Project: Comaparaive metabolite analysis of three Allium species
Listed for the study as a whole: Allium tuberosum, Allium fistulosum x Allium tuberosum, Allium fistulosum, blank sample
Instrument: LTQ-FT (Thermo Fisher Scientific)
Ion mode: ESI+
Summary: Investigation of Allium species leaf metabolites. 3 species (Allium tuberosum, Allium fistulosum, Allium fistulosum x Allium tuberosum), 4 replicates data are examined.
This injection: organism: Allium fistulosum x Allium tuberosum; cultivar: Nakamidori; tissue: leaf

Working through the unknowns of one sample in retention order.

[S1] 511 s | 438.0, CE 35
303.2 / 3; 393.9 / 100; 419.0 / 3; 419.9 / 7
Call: Likely inorganic or metal-containing ion. A better scan would help confirm this.

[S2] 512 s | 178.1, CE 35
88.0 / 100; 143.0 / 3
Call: Best ion formula, uncertain: C6H12NO3S+. A better scan would help confirm this.

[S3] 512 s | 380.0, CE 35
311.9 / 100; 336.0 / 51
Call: Likely inorganic or metal-containing ion. The spectrum may be mixed.

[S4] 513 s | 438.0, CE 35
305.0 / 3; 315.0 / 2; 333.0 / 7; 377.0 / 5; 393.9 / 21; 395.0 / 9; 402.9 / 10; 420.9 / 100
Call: Likely inorganic or metal-containing ion. A better scan would help confirm this.

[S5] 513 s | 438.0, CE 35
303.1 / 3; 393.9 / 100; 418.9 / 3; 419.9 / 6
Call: Likely inorganic or metal-containing ion.

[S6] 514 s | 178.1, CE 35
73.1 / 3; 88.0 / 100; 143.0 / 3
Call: Best ion formula, uncertain: C6H12NO3S+. A better scan would help confirm this.

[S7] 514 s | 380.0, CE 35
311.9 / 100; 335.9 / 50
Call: Likely inorganic or metal-containing ion. The spectrum may be mixed.

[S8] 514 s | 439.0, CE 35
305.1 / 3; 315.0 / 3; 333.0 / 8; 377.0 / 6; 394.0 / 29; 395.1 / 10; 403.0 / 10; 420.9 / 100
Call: Likely inorganic or metal-containing ion. A better scan would help confirm this.

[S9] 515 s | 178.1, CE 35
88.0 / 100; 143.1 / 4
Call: Best ion formula, uncertain: C6H12NO3S+.

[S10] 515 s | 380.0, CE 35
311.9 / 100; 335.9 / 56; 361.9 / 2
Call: Likely inorganic or metal-containing ion.

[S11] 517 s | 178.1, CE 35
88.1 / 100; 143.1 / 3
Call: Ion formula C6H12NO3S+; adduct and structure open. A better scan would help confirm this.

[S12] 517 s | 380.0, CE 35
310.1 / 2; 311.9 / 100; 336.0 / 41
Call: Likely inorganic or metal-containing ion.

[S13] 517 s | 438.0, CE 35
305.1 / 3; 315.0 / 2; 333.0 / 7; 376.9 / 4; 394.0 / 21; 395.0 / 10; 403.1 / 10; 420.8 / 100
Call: Likely inorganic or metal-containing ion. A better scan would help confirm this.

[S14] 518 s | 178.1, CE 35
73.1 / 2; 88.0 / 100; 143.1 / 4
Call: Ion formula C6H12NO3S+; adduct and structure open. A better scan would help confirm this.

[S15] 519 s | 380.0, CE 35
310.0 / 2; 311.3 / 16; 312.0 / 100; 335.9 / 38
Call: Likely inorganic or metal-containing ion. A better scan would help confirm this.

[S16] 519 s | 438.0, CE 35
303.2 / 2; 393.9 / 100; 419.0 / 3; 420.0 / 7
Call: Likely inorganic or metal-containing ion. A better scan would help confirm this.

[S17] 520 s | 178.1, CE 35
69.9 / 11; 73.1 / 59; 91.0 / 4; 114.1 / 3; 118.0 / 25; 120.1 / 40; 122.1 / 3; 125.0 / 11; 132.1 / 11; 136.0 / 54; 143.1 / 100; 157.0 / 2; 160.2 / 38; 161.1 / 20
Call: Ion formula C6H12NO3S+; adduct and structure open. A better scan would help confirm this.

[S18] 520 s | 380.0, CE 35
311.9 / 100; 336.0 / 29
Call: Likely inorganic or metal-containing ion. A better scan would help confirm this.

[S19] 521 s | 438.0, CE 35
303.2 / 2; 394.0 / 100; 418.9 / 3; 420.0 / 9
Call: Likely inorganic or metal-containing ion. A better scan would help confirm this.

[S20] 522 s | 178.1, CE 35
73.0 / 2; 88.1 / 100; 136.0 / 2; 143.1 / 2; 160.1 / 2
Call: Best ion formula, uncertain: C6H12NO3S+. A better scan would help confirm this.

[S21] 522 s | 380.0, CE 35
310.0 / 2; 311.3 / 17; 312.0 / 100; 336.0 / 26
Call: Likely inorganic or metal-containing ion. A better scan would help confirm this.

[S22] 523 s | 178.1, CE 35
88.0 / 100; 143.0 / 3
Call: Best ion formula, uncertain: C6H12NO3S+. A better scan would help confirm this.
